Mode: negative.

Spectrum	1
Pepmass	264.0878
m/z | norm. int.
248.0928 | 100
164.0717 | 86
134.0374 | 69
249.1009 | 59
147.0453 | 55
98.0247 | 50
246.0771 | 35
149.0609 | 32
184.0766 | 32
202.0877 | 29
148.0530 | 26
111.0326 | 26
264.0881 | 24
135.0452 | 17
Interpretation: Composition C13H14NO5-; not identified further. Class: Carboxylic acids and derivatives. Collision energy 27.5.
Annotated peaks: 98.0247 = C4H4NO2- | 111.0326 = C5H5NO2-• | 134.0374 = C8H6O2-• | 135.0452 = C8H7O2- | 147.0453 = C9H7O2- | 148.0530 = C9H8O2-• | 149.0609 = C9H9O2- | 164.0717 = C9H10NO2- | 184.0766 = C12H10NO- (loss of CH4O4) | 202.0877 = C12H12NO2- (loss of CH2O3) | 246.0771 = C13H12NO4- (loss of H2O) | 264.0881 = C13H14NO5- precursor

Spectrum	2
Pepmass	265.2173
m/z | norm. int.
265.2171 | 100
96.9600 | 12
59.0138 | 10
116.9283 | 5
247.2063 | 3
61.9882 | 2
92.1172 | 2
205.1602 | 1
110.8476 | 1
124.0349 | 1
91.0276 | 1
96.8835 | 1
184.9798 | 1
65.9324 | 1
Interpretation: Ion formula probably C17H29O2-. Collision energy 27.5.

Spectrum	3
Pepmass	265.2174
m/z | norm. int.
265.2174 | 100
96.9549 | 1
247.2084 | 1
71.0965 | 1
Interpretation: C17H29O2-; most likely C17H30O2 as [M-H]-. No structure assigned. Collision energy 27.5.

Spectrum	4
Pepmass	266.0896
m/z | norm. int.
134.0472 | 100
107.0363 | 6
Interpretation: [M-H]- of C10H13N5O4, probably Adenosine, Nc1ncnc2c1ncn2C1OC(CO)C(O)C1O. Collision energy 27.5.
Annotated peaks: 107.0363 = C4H3N4- | 134.0472 = C5H4N5- deprotonated adenine
Structure candidates for C10H13N5O4 [M-H]-, most likely first: Adenosine, Nc1ncnc2c1ncn2C1OC(CO)C(O)C1O: 78% | not listed: 22%

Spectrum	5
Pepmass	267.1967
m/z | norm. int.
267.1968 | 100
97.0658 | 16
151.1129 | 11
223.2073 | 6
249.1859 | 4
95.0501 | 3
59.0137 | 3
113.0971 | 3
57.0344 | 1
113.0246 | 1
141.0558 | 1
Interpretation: A weak lead: FA 16:2;O, C16H28O3, [M-H]-. Collision energy 27.5.
Annotated peaks: 57.0344 = C3H5O- | 59.0137 = C2H3O2- | 95.0501 = C6H7O- | 97.0658 = C6H9O- | 113.0246 = C5H5O3- | 113.0971 = C7H13O- | 141.0558 = C7H9O3- | 151.1129 = C10H15O- | 223.2073 = C15H27O- (loss of CO2) | 249.1859 = C16H25O2- (loss of H2O) | 267.1968 = C16H27O3- precursor

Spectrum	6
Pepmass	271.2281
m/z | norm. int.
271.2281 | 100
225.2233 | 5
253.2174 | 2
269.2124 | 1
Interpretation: Composition C16H31O3-; not identified further. Collision energy 27.5.

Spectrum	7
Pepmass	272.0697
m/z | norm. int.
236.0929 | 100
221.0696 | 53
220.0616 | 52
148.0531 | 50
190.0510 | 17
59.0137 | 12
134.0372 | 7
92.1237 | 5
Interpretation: [M+Cl]- of C12H15NO4; best candidate, uncertain: COc1cc(C=CC(=O)NCCO)ccc1O. Collision energy 27.5.
Annotated peaks: 59.0137 = C2H3O2- | 134.0372 = C5H9ClNO- | 148.0531 = C6H11ClNO- | 190.0510 = C10H8NO3- (loss of C2H7ClO) | 236.0929 = C12H14NO4- (loss of HCl)
Structure candidates for C12H15NO4 [M+Cl]-, most likely first: COc1cc(C=CC(=O)NCCO)ccc1O: 67% | not listed: 33%

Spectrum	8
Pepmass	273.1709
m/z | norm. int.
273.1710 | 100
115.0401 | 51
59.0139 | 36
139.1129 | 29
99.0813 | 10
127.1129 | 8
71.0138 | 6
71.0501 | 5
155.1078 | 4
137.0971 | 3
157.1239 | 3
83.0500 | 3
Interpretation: A weak lead: FA 14:1;O3, C14H26O5, [M-H]-. Collision energy 27.5.
Annotated peaks: 59.0139 = C2H3O2- | 71.0138 = C3H3O2- | 71.0501 = C4H7O- | 83.0500 = C5H7O- | 99.0813 = C6H11O- | 115.0401 = C5H7O3- | 127.1129 = C8H15O- | 137.0971 = C9H13O- | 139.1129 = C9H15O- | 155.1078 = C9H15O2- | 157.1239 = C9H17O2- | 273.1710 = C14H25O5- precursor

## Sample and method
Species named by the depositors: Zea mays
Acquired on: Q Exactive
Title: Reference metabolome of Zea mays, several tissues, redundant spectra removed
